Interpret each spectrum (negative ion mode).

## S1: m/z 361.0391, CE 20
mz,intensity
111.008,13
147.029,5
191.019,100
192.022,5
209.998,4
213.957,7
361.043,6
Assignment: Tentative formulas, best first: C12H14ClN4O5S- 0.09.

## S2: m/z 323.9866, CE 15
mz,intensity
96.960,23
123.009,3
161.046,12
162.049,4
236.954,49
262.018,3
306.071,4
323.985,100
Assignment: Tentative formulas, best first: C9H10NO8S2- 0.13.

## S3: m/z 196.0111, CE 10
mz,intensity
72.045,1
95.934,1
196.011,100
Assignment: C5H10NO3S2-; most likely C5H11NO3S2 as [M-H]-. No structure assigned. This scan alone may not settle the call.

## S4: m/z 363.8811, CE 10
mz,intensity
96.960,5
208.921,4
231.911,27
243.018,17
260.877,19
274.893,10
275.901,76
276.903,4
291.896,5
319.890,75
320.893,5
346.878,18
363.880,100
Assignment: Losses from the precursor: CO2 to 319.890.

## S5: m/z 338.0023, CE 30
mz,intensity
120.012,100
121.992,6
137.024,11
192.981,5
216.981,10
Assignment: Tentative formulas, best first: C10H12NO8S2- 0.81. If right, neutral C10H13NO8S2, [M-H]-. If C10H12NO8S2-: peaks explained: 137.024 C7H5O3-, 120.012 C3H6NO2S-.

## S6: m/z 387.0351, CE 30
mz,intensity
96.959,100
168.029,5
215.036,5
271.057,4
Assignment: Tentative formulas, best first: C14H15N2O7S2- 0.22.

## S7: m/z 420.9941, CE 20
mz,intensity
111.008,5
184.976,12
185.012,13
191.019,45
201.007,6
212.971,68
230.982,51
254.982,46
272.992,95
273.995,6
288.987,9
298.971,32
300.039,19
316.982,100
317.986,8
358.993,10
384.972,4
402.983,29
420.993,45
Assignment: Tentative formulas, best first: C10H15O14P2- 0.71; C14H14ClN2O7S2- 0.26. If right, neutral C10H16O14P2, [M-H]-. Losses from the precursor: H2O to 402.983.

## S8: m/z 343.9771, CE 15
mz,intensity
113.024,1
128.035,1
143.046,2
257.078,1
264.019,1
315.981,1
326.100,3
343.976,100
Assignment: Losses from the precursor: CO to 315.981, SO3 to 264.019. By mass alone: 128.035 C5H6NO3-, 113.024 C5H5O3-. Often a marker: 113.024 (hexuronic acid or hexose fragment); isomers are possible.

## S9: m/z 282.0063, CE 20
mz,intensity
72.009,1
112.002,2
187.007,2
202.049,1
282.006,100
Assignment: C9H9NNaO6S-; most likely C9H11NO6S as [M+Na-2H]-. No structure assigned. This ion alone may not settle the call.

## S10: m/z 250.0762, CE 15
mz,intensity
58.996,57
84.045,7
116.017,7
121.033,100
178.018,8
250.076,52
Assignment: Fragments: 178.018 C5H8NO4S-, 121.033 C4H9O2S-, 84.045 C4H6NO-, 58.996 C2H3S-. Tentative composition C9H16NO5S-.
Ranked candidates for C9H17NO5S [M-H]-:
  N-Acetyl-S- (3,4-dihydroxybutyl)-cysteine, CC(=O)NC(CSCCC(O)CO)C(=O)O, p=38%
  other, p=62%

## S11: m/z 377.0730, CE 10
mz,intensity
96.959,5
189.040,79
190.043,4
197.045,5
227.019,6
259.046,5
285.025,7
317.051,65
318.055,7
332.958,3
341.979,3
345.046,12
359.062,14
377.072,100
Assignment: Tentative formulas, best first: C14H17O12- 0.82; C18H17O7S- 0.09. If right, neutral C14H18O12, [M-H]-. Losses from the precursor: H2O to 359.062, CH4O to 345.046, C2H4O2 to 317.051.

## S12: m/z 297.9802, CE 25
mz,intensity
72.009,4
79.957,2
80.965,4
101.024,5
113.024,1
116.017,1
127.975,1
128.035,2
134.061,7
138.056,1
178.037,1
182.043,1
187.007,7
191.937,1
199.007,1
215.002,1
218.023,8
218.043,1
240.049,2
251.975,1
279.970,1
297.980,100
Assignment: Losses from the precursor: SO3 to 218.023. By mass alone: 72.009 C2H2NO2-.

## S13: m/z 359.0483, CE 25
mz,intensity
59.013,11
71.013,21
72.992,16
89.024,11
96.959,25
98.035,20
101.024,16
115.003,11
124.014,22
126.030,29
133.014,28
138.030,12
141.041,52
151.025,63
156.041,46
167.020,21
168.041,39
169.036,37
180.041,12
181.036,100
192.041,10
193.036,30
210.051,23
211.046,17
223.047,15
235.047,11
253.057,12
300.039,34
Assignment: Tentative formulas, best first: C11H11N4O10- 0.22. By mass alone: 168.041 C6H6N3O3-, 138.030 C5H4N3O2-, 115.003 C4H3O4-, 98.035 C3H4N3O-, 89.024 C3H5O3-, 72.992 C2HO3-, 71.013 C3H3O2-, 59.013 C2H3O2-.

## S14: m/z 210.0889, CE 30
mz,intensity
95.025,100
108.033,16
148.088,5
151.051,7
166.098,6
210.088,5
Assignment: C9H12N3O3-; most likely C9H13N3O3 as [M-H]-. No structure assigned. Class: Carboxylic acids and derivatives.

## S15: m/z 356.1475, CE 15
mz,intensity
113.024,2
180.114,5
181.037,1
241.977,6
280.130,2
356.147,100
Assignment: Losses from the precursor: C6H8O6 to 180.114. By mass alone: 113.024 C5H5O3-. Often a marker: 113.024 (hexuronic acid or hexose fragment); isomers are possible.

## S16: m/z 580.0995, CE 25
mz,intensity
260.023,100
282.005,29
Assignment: Tentative formulas, best first: C16H28N3O16P2- 0.11.

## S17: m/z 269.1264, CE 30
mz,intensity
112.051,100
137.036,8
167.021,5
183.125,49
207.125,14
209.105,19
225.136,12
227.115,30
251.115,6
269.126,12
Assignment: Assigned ions: 183.125 C8H15N4O-, 112.051 C4H6N3O-. Tentative composition C11H17N4O4-. Class: Carboxylic acids and derivatives.

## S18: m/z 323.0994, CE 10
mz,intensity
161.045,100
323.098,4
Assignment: Tentative composition C12H19O10-.

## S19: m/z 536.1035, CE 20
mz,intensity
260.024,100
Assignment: Tentative formulas, best first: C27H22NO9S- 0.25.

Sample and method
Source given for the study: Homo sapiens
Data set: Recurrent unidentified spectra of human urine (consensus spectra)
